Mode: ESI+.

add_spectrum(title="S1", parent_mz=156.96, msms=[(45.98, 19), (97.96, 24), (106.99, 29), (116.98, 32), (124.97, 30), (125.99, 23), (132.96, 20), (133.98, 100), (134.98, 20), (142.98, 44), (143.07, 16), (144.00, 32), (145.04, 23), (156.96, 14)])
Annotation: Reads as inorganic or metal-containing ion. Retention time: 1115 s.

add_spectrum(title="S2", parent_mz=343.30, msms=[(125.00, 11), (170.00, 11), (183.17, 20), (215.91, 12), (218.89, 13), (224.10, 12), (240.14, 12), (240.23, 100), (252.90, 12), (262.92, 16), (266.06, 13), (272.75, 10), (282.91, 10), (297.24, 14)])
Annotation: Best ion formula, uncertain: C19H39N2O3+. Retention time: 1395 s.

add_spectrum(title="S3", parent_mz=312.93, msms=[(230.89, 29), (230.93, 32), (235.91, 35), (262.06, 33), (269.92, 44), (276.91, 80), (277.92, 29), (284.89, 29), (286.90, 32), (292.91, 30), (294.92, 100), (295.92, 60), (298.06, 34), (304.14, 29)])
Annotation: Reads as inorganic or metal-containing ion. Retention time: 1191 s.

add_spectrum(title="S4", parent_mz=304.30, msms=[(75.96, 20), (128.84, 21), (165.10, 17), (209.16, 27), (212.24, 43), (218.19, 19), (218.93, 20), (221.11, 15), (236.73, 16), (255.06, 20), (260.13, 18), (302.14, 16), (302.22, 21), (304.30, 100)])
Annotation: [M]+ of C21H38N; a weak lead is Benzododecinium, CCCCCCCCCCCC[N+](C)(C)Cc1ccccc1 or something close to it. Retention time: 2217 s.

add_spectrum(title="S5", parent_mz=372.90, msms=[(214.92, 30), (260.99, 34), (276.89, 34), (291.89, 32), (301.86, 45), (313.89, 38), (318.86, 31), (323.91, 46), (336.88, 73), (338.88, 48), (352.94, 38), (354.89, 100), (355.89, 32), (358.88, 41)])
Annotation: Reads as inorganic or metal-containing ion. Retention time: 724 s.

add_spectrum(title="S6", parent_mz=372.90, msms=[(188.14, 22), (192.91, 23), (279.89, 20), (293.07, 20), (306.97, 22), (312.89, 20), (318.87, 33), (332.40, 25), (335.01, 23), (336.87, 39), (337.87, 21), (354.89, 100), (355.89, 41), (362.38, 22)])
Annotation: Reads as inorganic or metal-containing ion. Retention time: 718 s.

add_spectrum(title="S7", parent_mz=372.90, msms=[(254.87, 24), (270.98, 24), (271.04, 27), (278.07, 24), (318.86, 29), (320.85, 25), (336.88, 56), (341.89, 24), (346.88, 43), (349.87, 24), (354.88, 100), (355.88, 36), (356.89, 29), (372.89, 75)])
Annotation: Reads as inorganic or metal-containing ion. Retention time: 664 s.

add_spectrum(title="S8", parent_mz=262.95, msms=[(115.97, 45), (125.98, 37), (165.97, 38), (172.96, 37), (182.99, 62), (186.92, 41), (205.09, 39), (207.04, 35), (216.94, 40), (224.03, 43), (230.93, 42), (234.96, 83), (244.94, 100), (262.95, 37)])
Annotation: Reads as inorganic or metal-containing ion. Retention time: 658 s.

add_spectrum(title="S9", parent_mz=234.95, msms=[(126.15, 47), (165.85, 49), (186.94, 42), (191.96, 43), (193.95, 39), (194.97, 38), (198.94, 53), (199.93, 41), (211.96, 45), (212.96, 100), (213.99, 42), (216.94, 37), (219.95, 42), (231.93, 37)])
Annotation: Reads as inorganic or metal-containing ion. Retention time: 2845 s.

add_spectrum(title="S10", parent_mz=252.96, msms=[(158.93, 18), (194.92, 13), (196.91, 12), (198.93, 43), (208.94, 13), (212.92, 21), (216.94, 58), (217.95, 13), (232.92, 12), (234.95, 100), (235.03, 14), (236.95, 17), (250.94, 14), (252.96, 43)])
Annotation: Reads as inorganic or metal-containing ion. Retention time: 1187 s.

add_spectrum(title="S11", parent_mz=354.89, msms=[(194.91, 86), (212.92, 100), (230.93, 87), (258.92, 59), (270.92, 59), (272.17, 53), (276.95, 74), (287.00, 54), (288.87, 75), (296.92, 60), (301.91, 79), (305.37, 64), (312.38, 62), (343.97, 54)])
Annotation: Reads as inorganic or metal-containing ion. Retention time: 721 s.

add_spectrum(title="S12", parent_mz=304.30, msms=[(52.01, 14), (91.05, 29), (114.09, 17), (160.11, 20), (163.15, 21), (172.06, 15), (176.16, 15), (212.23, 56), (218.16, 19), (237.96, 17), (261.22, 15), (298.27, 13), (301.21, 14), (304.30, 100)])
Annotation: Best ion formula, uncertain: C21H38N+. This scan alone may not settle the call. Retention time: 2526 s.

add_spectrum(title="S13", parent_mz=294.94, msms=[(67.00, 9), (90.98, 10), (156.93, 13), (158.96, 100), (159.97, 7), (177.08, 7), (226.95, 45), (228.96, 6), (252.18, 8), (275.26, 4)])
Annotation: Reads as salt cluster ion (C4O4F6Na3+). Retention time: 2812 s.

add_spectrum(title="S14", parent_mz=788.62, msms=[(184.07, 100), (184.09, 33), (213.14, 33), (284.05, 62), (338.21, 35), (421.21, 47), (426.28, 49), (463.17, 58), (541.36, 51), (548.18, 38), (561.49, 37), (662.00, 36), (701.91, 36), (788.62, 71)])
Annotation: Best ion formula, uncertain: C44H87NO8P+. Retention time: 2046 s.

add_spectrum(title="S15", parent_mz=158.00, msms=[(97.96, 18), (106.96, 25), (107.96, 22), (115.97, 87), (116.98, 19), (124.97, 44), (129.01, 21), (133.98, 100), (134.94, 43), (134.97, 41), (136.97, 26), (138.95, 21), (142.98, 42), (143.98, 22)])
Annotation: Reads as inorganic or metal-containing ion. Retention time: 679 s.

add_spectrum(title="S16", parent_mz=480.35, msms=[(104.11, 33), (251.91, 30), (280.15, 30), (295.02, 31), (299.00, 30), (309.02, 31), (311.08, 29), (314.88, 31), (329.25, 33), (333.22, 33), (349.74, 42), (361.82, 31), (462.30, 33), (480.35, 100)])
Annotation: Best ion formula, uncertain: C24H51NO6P+. This scan alone may not settle the call. Retention time: 1840 s.

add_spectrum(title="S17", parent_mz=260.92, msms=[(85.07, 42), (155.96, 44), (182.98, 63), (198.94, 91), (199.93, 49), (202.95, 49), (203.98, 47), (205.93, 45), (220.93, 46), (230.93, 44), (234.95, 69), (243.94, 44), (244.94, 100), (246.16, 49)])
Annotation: Reads as inorganic or metal-containing ion. Retention time: 676 s.

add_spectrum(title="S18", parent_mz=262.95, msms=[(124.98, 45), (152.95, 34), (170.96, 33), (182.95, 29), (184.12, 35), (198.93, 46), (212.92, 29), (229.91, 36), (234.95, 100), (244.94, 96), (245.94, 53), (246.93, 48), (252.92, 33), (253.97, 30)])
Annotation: Reads as inorganic or metal-containing ion. Retention time: 656 s.

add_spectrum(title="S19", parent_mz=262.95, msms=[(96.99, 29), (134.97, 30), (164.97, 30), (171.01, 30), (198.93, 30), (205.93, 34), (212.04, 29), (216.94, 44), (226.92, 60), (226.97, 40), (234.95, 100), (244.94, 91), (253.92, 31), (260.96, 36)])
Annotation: Reads as inorganic or metal-containing ion. Retention time: 704 s.

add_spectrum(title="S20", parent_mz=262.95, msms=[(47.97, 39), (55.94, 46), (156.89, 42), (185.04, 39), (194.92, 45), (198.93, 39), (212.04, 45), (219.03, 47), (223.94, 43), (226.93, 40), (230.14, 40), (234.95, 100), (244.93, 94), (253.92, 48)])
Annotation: Reads as inorganic or metal-containing ion. Retention time: 651 s.

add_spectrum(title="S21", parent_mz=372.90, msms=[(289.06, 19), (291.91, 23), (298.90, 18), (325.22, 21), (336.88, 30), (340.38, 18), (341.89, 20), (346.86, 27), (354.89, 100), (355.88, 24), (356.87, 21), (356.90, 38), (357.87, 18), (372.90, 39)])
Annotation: Reads as inorganic or metal-containing ion. Retention time: 714 s.

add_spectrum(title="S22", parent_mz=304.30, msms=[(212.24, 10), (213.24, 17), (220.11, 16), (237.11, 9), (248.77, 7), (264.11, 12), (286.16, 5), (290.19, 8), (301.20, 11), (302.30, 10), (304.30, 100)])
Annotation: Best ion formula, uncertain: C21H38N+. This scan alone may not settle the call. Retention time: 2689 s.

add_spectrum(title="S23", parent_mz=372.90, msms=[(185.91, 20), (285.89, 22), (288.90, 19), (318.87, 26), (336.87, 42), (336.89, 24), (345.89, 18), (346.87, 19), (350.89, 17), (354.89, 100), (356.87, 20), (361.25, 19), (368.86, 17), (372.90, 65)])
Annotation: Reads as inorganic or metal-containing ion. Retention time: 652 s.

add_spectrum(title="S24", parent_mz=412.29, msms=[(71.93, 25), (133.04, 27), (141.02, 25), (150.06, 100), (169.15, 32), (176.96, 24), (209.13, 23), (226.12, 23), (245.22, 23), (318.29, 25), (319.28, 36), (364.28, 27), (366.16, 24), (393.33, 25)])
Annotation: Best ion formula, uncertain: C23H42NO3S+. This scan alone may not settle the call. Retention time: 2338 s.

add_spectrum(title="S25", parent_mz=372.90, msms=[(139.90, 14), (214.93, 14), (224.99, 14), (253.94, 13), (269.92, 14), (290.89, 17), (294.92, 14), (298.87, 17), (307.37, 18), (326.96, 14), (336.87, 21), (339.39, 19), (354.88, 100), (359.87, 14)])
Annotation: Reads as inorganic or metal-containing ion. Retention time: 669 s.

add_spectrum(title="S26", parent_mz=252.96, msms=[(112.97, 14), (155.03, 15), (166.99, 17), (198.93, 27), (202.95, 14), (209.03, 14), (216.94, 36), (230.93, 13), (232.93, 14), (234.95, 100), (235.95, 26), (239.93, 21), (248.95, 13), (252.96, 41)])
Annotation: Reads as inorganic or metal-containing ion. Retention time: 1171 s.

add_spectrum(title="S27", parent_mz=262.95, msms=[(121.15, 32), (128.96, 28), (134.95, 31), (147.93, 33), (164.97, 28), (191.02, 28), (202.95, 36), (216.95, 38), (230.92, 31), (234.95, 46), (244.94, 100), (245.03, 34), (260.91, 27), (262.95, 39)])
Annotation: Reads as inorganic or metal-containing ion. Retention time: 693 s.

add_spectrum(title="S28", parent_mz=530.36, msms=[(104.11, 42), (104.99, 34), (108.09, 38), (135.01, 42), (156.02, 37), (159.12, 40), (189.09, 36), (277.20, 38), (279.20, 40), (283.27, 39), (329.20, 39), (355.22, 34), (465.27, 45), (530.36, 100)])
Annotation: Best ion formula, uncertain: C28H53NO6P+. Another ion of the same compound would help confirm this. Retention time: 2120 s.

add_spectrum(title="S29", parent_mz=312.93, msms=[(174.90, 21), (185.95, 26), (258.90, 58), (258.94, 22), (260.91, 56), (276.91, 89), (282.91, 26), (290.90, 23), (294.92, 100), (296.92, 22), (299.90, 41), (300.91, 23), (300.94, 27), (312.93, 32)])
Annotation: Reads as inorganic or metal-containing ion. Retention time: 716 s.

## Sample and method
Instrument: maXis
Material: plant feed
Dose: 8 mg per 100 uL
Run type: medium control
Study: Autism MIA mouse model 20140808
